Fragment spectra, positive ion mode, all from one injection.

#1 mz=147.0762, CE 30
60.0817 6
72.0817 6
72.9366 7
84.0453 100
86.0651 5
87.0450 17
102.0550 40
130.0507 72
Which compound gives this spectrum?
Likely Glutamine, NC(=O)CCC(N)C(=O)O (C5H10N2O3, [M+H]+). Class: Carboxylic acids and derivatives. tR 80 s.
Annotated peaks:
  60.0817 = C3H10N+ loss of C2HNO3
  72.0817 = C4H10N+ loss of CHNO3
  84.0453 = C4H6NO+ loss of CH5NO2
  87.0450 = C4H7O2+ loss of CH4N2O
  102.0550 = C4H8NO2+ loss of CH3NO
  130.0507 = C5H8NO3+ loss of NH3
Chance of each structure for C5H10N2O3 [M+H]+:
  Glutamine, NC(=O)CCC(N)C(=O)O: 0.90
  something else: 0.10

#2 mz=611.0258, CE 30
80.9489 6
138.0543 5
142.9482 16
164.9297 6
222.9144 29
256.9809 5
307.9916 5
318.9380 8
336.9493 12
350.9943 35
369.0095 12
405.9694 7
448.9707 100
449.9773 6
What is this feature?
Likely inorganic or metal-containing ion. tR 81 s.

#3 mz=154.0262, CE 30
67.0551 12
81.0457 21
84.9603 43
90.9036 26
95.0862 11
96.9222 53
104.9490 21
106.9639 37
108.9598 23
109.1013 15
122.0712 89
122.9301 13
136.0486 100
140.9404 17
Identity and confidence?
Composition C5H9KNO2+; not identified further. Another ion of the same compound would help confirm this. Much of the strong signal is not assigned to this ion. tR 82 s.

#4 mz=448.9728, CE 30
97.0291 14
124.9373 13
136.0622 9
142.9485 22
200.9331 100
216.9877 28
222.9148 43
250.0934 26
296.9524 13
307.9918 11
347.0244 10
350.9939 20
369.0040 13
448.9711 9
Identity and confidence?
Likely inorganic or metal-containing ion. This scan alone may not settle the call. tR 83 s.

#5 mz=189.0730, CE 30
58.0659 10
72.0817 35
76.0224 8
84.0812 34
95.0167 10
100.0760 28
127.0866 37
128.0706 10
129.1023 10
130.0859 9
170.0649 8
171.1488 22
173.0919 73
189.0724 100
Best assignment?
Not annotated. tR 84 s.

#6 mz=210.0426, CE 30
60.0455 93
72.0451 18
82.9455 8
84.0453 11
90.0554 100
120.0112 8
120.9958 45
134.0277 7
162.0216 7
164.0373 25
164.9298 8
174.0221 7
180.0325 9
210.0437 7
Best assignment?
Likely formula C6H11NO5S ([M+H]+, ion C6H12NO5S+). tR 84 s.
Annotated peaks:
  60.0455 = C2H6NO+ loss of C4H6O4S
  72.0451 = C3H6NO+ loss of C3H6O4S
  84.0453 = C4H6NO+ loss of C2H6O4S
  90.0554 = C3H8NO2+ loss of C3H4O3S
  120.0112 = C3H6NO2S+ loss of C3H6O3
  120.9958 = C3H5O3S+ loss of C3H7NO2
  134.0277 = C4H8NO2S+ loss of C2H4O3
  162.0216 = C5H8NO3S+ loss of CH4O2
  164.0373 = C5H10NO3S+ loss of CH2O2
  174.0221 = C6H8NO3S+ loss of 2 H2O
  180.0325 = C5H10NO4S+ loss of CH2O
  210.0437 = C6H12NO5S+ precursor
Chance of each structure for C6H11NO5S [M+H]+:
  CC(NC(=O)CCS(=O)O)C(=O)O (in silico): 0.10
  something else: 0.90

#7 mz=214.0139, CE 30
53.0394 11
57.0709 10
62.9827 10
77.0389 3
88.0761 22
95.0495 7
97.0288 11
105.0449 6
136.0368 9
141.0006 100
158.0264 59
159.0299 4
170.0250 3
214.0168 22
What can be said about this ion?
Likely formula C6H9NO4S ([M+Na]+, ion C6H9NNaO4S+). Class: Carboxylic acids and derivatives. Another ion of the same compound would help confirm this. tR 90 s.
Annotated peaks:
  53.0394 = C4H5+ loss of C2H4NNaO4S
  57.0709 = C4H9+ loss of C2NNaO4S
  95.0495 = C6H7O+ loss of H2NNaO3S
  97.0288 = C5H5O2+ loss of CH4NNaO2S
  136.0368 = C5H7NNaO2+ loss of CH2O2S
  141.0006 = C6H5O2S+ loss of H4NNaO2
  214.0168 = C6H9NNaO4S+ precursor

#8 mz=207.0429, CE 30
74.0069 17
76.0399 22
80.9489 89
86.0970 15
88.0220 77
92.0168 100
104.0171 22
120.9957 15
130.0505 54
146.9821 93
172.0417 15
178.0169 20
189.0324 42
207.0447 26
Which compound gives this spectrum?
Likely formula C6H10N2O4S ([M+H]+, ion C6H11N2O4S+). Class: Carboxylic acids and derivatives. tR 91 s.
Annotated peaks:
  74.0069 = C2H4NS+ loss of C4H7NO4
  76.0399 = C2H6NO2+ loss of C4H5NO2S
  88.0220 = C3H6NS+ loss of C3H5NO4
  92.0168 = C2H6NOS+ loss of C4H5NO3
  104.0171 = C3H6NOS+ loss of C3H5NO3
  120.9957 = C3H5O3S+ loss of C3H6N2O
  130.0505 = C5H8NO3+ loss of CH3NOS
  178.0169 = C5H8NO4S+ loss of CH3N
  207.0447 = C6H11N2O4S+ precursor
Chance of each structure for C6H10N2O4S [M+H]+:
  O=C(O)CNC(=O)C1CS(=O)CN1 (in silico): 0.13
  something else: 0.87

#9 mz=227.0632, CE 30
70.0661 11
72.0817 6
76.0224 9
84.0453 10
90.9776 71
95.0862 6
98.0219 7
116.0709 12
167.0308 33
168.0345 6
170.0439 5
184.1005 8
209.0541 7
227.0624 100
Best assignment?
Neutral losses: C5H7NO3 to 98.0219. Fragments with one fitting formula: 116.0709 C5H10NO2+. tR 92 s.

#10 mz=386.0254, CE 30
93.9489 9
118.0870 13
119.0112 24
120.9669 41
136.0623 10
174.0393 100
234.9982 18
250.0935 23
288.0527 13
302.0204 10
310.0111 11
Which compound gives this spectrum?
Tentatively adenosine 5'-monophosphate, Nc1ncnc2c1ncn2C1OC(COP(=O)(O)O)C(O)C1O (C10H14N5O7P, [M+K]+). Class: Purine nucleotides. This scan alone may not settle the call. tR 94 s.
Annotated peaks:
  118.0870 = C5H12NO2+
  136.0623 = C5H6N5+
  310.0111 = C8H10KN5O4P+ loss of C2H4O3
Chance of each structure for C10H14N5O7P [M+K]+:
  adenosine 5'-monophosphate, Nc1ncnc2c1ncn2C1OC(COP(=O)(O)O)C(O)C1O: 0.61
  3'-AMP, Nc1ncnc2c1ncn2C1OC(CO)C(OP(=O)(O)O)C1O: 0.05
  something else: 0.34

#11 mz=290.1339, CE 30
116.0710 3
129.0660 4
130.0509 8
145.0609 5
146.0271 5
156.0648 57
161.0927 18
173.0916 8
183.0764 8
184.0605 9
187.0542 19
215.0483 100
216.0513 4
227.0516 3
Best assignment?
Neutral losses: C5H7NO3 to 161.0927. Fragments with one fitting formula: 161.0927 C6H13N2O3+, 145.0609 C5H9N2O3+. tR 97 s.

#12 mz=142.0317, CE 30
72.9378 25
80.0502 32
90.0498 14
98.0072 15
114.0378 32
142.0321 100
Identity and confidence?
Likely formula C6H7NOS ([M+H]+, ion C6H8NOS+). tR 101 s.
Annotated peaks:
  80.0502 = C5H6N+ loss of CH2OS
  98.0072 = C4H4NS+ loss of C2H4O
  114.0378 = C5H8NS+ loss of CO
  142.0321 = C6H8NOS+ precursor

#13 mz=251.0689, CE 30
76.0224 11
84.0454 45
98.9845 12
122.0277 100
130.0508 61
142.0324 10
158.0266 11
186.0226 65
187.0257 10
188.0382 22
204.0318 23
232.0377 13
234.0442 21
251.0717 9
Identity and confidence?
Likely gamma-Glutamylcysteine, NC(CCC(=O)NC(CS)C(=O)O)C(=O)O or a close isomer (C8H14N2O5S, [M+H]+). Class: Carboxylic acids and derivatives. tR 104 s.
Annotated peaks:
  76.0224 = C2H6NS+ loss of C6H9NO5
  84.0454 = C4H6NO+ loss of C4H9NO4S
  122.0277 = C3H8NO2S+ loss of C5H7NO3
  130.0508 = C5H8NO3+ loss of C3H7NO2S
  142.0324 = C6H8NOS+ loss of C2H7NO4
  158.0266 = C6H8NO2S+ loss of C2H7NO3
  186.0226 = C7H8NO3S+ loss of CH7NO2
  188.0382 = C7H10NO3S+ loss of CH5NO2
  234.0442 = C8H12NO5S+ loss of NH3
  251.0717 = C8H15N2O5S+ precursor
Chance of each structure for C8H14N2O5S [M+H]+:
  gamma-Glutamylcysteine, NC(CCC(=O)NC(CS)C(=O)O)C(=O)O: 0.26
  something else: 0.74

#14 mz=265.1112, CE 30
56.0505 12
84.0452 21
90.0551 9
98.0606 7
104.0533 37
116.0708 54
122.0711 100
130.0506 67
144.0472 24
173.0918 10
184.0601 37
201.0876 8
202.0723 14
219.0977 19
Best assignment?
Tentative composition C12H17N4OS+. Much of the strong signal is not assigned to this ion. tR 105 s.

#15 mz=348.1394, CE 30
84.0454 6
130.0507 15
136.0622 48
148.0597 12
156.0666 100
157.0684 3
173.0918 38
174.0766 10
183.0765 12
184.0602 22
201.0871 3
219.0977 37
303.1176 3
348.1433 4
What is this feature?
Likely formula C13H21N3O8 ([M+H]+, ion C13H22N3O8+). tR 106 s.
Annotated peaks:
  84.0454 = C4H6NO+
  130.0507 = C5H8NO3+
  156.0666 = C7H10NO3+ loss of C6H12N2O5
  173.0918 = C7H13N2O3+ loss of C6H9NO5
  174.0766 = C7H12NO4+ loss of C6H10N2O4
  183.0765 = C8H11N2O3+ loss of C5H11NO5
  184.0602 = C8H10NO4+ loss of C5H12N2O4
  219.0977 = C8H15N2O5+ loss of C5H7NO3
  348.1433 = C13H22N3O8+ precursor

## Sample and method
Species: Homo sapiens
Mass spectrometer: Agilent 6545 QTOF
Sample metadata: extract: 80% methanol; strain: MDA-MB-231; material: breast cancer cells; genotype: control (empty vector); chromatography: Reversed phase; Agilent InfityLab Poroshell 120 SB-C18 (100 x 2.1mm, 2.7um)
Dataset: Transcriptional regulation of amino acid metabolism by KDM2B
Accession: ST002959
